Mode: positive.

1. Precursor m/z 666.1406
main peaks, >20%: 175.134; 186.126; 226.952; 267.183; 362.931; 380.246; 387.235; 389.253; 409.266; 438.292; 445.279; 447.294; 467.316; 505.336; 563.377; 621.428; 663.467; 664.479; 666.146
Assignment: Reads as inorganic or metal-containing ion. A better scan would help confirm this. Estimated probability 0.78. Observed at 598 s.

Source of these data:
Sample origin: Homo sapiens
Acquired on: maXis
Study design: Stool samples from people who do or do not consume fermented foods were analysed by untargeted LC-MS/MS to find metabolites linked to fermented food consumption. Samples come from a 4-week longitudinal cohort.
Run details: material: feces
Project: Danone fermentation study
Repository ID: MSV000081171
